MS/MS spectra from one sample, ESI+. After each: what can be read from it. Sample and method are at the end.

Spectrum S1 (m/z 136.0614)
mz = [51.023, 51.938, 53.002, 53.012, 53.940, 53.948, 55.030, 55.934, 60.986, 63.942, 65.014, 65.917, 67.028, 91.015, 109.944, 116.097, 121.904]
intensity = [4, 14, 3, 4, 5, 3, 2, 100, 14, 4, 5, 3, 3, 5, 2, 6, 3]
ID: Best ion formula, uncertain: C5H6N5+. Some main peaks are unassigned, so the spectrum may be mixed. Elutes at 32 s.

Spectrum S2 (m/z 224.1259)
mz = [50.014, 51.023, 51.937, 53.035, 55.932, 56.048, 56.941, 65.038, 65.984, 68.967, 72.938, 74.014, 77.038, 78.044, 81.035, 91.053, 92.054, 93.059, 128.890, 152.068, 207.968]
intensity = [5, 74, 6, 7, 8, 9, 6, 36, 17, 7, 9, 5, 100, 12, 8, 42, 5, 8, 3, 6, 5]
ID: Ion formula C12H18NO3+; adduct and structure open. A better scan would help confirm this. (p = 0.93). Elutes at 33 s.
Peak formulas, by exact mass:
- 91.053 C7H7+ (C5H11NO3 lost)
- 81.035 C5H5O+ (C7H13NO2 lost)
- 77.038 C6H5+ (C6H13NO3 lost)
- 65.038 C5H5+ (C7H13NO3 lost)
- 56.048 C3H6N+ (C9H12O3 lost)
- 51.023 C4H3+ (C8H15NO3 lost)

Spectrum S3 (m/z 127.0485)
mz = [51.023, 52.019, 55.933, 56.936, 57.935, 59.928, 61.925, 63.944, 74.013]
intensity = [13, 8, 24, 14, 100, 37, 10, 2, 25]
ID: Best ion formula, uncertain: C5H7N2O2+. A better scan would help confirm this. Some main peaks are unassigned, so the spectrum may be mixed. Elutes at 35 s.

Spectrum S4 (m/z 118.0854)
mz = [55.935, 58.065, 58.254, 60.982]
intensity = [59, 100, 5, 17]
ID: Best ion formula, uncertain: C5H12NO2+. Likely class: Carboxylic acids and derivatives. (p = 0.89). Elutes at 35 s.
Peak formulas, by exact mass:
- 58.065 C3H8N+ (C2H4O2 lost)

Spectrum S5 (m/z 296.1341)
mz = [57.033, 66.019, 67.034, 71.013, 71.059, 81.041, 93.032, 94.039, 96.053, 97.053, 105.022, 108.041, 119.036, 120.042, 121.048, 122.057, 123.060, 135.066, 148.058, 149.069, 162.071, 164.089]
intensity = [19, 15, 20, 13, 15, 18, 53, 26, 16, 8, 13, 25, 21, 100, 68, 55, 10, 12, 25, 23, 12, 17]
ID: Likely N6,N6-Dimethyladenosine, CN(C)c1ncnc2c1ncn2C1OC(CO)C(O)C1O (C12H17N5O4, [M+H]+). (p = 0.75). Elutes at 47 s.
Peak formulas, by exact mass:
- 121.048 C4H9O4+ (C8H9N5 lost)
- 119.036 C5H3N4+ (C7H15NO4 lost)
- 94.039 C4H4N3+
- 71.059 C3H7N2+
- 71.013 C3H3O2+
- 57.033 C3H5O+
Candidates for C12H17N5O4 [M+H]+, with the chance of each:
- N6,N6-Dimethyladenosine, CN(C)c1ncnc2c1ncn2C1OC(CO)C(O)C1O 0.75
- not listed 0.25

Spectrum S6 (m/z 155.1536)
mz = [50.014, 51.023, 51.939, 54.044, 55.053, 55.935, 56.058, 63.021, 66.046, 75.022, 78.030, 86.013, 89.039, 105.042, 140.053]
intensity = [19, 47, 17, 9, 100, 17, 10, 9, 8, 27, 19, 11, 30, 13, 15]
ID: Ion C9H19N2+, likely [M+H]+ of C9H18N2; structure open. A better scan would help confirm this. (p = 0.82). Elutes at 59 s.
Peak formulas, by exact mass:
- 55.053 C4H7+ (C5H12N2 lost)
- 51.023 C4H3+ (C5H16N2 lost)

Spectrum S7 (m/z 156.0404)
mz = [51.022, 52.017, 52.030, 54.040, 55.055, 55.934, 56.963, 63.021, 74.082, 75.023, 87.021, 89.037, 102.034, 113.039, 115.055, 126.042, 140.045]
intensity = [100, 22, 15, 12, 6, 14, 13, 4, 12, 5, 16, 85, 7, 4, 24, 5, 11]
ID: Small ions: 102.034 C7H4N+, 52.017 C3H2N+. Formula: undetermined. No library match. Elutes at 60 s.

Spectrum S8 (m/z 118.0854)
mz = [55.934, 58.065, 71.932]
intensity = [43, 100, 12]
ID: Ion formula C5H12NO2+; adduct and structure open. (p = 0.97). Elutes at 62 s.
Peak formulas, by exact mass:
- 58.065 C3H8N+ (C2H4O2 lost)

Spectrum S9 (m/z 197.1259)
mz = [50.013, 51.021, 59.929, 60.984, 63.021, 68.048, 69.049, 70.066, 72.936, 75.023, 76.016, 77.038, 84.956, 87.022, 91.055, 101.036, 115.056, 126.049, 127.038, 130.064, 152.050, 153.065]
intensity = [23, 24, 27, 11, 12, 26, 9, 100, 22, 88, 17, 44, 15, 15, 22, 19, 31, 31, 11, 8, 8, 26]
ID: Ion C10H17N2O2+, likely [M+H]+ of C10H16N2O2; structure open. A better scan would help confirm this. (p = 0.73). Elutes at 65 s.
Peak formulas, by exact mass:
- 153.065 C7H9N2O2+ (C3H8 lost)
- 130.064 C9H8N+ (CH9NO2 lost)
- 101.036 C3H5N2O2+ (C7H12 lost)
- 91.055 C7H7+ (C3H10N2O2 lost)
- 77.038 C6H5+ (C4H12N2O2 lost)
- 70.066 C4H8N+ (C6H9NO2 lost)
- 68.048 C4H6N+ (C6H11NO2 lost)
- 51.021 C4H3+ (C6H14N2O2 lost)

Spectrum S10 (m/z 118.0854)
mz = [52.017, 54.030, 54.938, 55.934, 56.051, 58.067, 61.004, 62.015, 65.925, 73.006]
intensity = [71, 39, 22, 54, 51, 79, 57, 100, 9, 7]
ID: Best ion formula, uncertain: C5H12NO2+. Some main peaks are unassigned, so the spectrum may be mixed. Elutes at 65 s.

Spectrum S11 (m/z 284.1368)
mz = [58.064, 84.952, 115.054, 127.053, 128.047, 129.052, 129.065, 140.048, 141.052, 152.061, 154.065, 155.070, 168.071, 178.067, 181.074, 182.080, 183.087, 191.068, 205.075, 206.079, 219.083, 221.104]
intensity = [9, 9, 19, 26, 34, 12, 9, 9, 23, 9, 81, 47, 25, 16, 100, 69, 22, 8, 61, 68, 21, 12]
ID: Ion C16H18N3O2+, likely [M+H]+ of C16H17N3O2; structure open. Likely class: Harmala alkaloids. (p = 0.77). Elutes at 66 s.
Peak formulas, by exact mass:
- 221.104 C15H13N2+ (CH5NO2 lost)
- 205.075 C14H9N2+ (C2H9NO2 lost)
- 181.074 C12H9N2+ (C4H9NO2 lost)
- 154.065 C11H8N+ (C5H10N2O2 lost)
- 140.048 C10H6N+ (C6H12N2O2 lost)
- 129.065 C5H9N2O2+ (C11H9N lost)
- 127.053 C10H7+ (C6H11N3O2 lost)
- 115.054 C9H7+ (C7H11N3O2 lost)
- 58.064 C3H8N+

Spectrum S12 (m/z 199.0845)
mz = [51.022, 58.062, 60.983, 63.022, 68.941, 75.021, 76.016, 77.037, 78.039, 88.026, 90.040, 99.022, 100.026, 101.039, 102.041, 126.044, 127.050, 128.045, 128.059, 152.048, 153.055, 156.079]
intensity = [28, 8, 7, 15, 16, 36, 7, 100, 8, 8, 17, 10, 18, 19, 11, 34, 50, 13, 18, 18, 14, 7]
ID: Best ion formula, uncertain: C12H11N2O+. This ion alone may not settle the call. (p = 0.84). Elutes at 67 s.
Peak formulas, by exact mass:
- 156.079 C11H10N+ (HNCO lost)
- 152.048 C11H6N+ (CH5NO lost)
- 101.039 C8H5+ (C4H6N2O lost)
- 77.037 C6H5+ (C6H6N2O lost)
- 63.022 C5H3+ (C7H8N2O lost)
- 51.022 C4H3+ (C8H8N2O lost)

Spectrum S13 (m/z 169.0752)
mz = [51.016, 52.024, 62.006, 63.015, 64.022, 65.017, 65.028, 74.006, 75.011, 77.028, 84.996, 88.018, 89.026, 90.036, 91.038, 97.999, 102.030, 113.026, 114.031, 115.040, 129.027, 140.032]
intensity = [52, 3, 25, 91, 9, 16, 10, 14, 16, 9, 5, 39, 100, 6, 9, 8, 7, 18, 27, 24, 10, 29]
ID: Ion formula C11H9N2+; adduct and structure open. A better scan would help confirm this. Some main peaks are unassigned, so the spectrum may be mixed. Elutes at 68 s.

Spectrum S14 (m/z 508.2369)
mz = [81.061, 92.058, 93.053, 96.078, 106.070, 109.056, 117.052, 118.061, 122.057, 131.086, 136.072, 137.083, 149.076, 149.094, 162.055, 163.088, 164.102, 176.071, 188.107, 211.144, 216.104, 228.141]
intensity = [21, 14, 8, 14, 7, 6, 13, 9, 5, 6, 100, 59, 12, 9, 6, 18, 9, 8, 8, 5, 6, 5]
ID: Small ions: 131.086 C10H11+, 93.053 C3H9O3+. Formula: undetermined. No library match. Elutes at 69 s.

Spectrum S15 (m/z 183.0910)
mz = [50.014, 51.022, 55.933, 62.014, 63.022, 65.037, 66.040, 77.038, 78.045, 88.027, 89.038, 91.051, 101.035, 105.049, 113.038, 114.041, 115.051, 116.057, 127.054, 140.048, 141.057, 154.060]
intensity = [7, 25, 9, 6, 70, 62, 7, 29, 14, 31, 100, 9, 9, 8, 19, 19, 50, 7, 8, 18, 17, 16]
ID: Tentatively Harman, Cc1nccc2c1[nH]c1ccccc12 (C12H10N2, [M+H]+). (p = 0.53). Elutes at 72 s.
Peak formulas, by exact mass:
- 140.048 C10H6N+ (C2H5N lost)
- 127.054 C10H7+ (C2H4N2 lost)
- 113.038 C9H5+ (C3H6N2 lost)
- 89.038 C7H5+ (C5H6N2 lost)
- 77.038 C6H5+ (C6H6N2 lost)
- 65.037 C5H5+ (C7H6N2 lost)
- 63.022 C5H3+ (C7H8N2 lost)
- 51.022 C4H3+ (C8H8N2 lost)
Candidates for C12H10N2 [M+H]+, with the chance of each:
- Harman, Cc1nccc2c1[nH]c1ccccc12 0.53
- Marinoquinoline A, Cc1nc2ccccc2c2cc[nH]c12 0.03
- not listed 0.44

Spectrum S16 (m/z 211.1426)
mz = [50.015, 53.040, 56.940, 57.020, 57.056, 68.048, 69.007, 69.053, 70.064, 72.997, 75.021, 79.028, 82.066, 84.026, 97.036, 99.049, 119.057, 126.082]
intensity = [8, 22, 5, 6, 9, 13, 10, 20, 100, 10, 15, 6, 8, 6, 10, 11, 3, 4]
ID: Ion C11H19N2O2+, likely [M+H]+ of C11H18N2O2; structure open. Likely class: Carboxylic acids and derivatives. A better scan would help confirm this. (p = 0.93). Elutes at 74 s.
Peak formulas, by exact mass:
- 82.066 C5H8N+ (C6H11NO2 lost)
- 79.028 C4H3N2+ (C7H16O2 lost)
- 70.064 C4H8N+ (C7H11NO2 lost)
- 69.007 C2HN2O+ (C9H18O lost)
- 68.048 C4H6N+ (C7H13NO2 lost)
- 53.040 C4H5+ (C7H14N2O2 lost)
Candidates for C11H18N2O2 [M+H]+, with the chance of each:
- Cyclo(proline-leucine), CC(C)CC1NC(=O)C2CCCN2C1=O 0.47
- not listed 0.53

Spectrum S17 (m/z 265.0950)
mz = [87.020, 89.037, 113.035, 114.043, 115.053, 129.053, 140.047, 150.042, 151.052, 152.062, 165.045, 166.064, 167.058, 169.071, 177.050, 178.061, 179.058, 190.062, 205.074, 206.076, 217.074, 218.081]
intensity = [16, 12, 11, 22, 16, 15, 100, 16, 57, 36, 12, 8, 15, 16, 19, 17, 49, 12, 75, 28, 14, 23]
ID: Best ion formula, uncertain: C16H13N2O2+. A better scan would help confirm this. Some main peaks are unassigned, so the spectrum may be mixed. Elutes at 80 s.

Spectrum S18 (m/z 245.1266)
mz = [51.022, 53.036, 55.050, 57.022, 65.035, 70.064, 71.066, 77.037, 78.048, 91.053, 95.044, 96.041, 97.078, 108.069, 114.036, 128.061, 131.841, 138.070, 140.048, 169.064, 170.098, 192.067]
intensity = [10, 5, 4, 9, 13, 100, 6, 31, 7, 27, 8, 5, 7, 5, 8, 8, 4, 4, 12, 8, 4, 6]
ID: [M+H]+ of C14H16N2O2; a weak lead is cyclo(L-Phe-D-Pro), O=C1NC(Cc2ccccc2)C(=O)N2CCCC12 or something close to it. (p = 0.66). Elutes at 81 s.
Peak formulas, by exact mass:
- 169.064 C12H9O+ (C2H8N2O lost)
- 140.048 C10H6N+ (C4H11NO2 lost)
- 91.053 C7H7+ (C7H10N2O2 lost)
- 77.037 C6H5+ (C8H12N2O2 lost)
- 70.064 C4H8N+ (C10H9NO2 lost)
- 51.022 C4H3+ (C10H14N2O2 lost)
Candidates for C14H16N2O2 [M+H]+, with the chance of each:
- cyclo(L-Phe-D-Pro), O=C1NC(Cc2ccccc2)C(=O)N2CCCC12 0.66
- not listed 0.34

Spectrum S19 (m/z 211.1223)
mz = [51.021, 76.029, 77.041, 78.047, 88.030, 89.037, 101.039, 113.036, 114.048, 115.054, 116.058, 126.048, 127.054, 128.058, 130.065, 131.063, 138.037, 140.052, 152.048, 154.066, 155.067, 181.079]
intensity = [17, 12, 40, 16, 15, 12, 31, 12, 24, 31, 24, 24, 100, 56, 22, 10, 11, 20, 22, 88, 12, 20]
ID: Ion C14H15N2+, likely [M+H]+ of C14H14N2; structure open. (p = 0.74). Elutes at 83 s.
Peak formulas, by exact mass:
- 154.066 C11H8N+ (C3H7N lost)
- 152.048 C11H6N+ (C3H9N lost)
- 130.065 C9H8N+ (C5H7N lost)
- 127.054 C10H7+ (C4H8N2 lost)
- 115.054 C9H7+ (C5H8N2 lost)
- 101.039 C8H5+ (C6H10N2 lost)
- 89.037 C7H5+ (C7H10N2 lost)
- 51.021 C4H3+ (C10H12N2 lost)
Candidates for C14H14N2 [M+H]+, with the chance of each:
- 1-propyl-9H-pyrido[3,4-b]indole, CCCc1nccc2c1[nH]c1ccccc12 0.12
- not listed 0.88

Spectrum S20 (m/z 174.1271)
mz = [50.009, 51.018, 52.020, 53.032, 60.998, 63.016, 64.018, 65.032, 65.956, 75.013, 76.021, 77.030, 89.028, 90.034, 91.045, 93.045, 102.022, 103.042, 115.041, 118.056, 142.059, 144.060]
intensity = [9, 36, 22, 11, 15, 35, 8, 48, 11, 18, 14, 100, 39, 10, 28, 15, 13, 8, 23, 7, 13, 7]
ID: Best ion formula, uncertain: C12H16N+. Some main peaks are unassigned, so the spectrum may be mixed. Elutes at 85 s.

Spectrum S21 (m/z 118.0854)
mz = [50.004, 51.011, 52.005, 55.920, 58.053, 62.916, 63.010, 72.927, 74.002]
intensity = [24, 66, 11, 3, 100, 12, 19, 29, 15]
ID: Ion formula C5H12NO2+; adduct and structure open. Some main peaks are unassigned, so the spectrum may be mixed. Elutes at 86 s.

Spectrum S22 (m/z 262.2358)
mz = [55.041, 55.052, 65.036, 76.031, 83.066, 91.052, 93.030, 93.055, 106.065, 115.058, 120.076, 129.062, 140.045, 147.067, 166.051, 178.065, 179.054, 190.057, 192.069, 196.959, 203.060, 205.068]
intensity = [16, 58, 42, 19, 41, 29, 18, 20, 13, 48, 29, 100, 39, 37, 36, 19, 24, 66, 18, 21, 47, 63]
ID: Best ion formula, uncertain: C14H32NO3+. A better scan would help confirm this. Some main peaks are unassigned, so the spectrum may be mixed. Elutes at 87 s.

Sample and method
Species: Antarctic bacteria
Mass spectrometer: Agilent QTOF
Medium: ISP4
Dataset: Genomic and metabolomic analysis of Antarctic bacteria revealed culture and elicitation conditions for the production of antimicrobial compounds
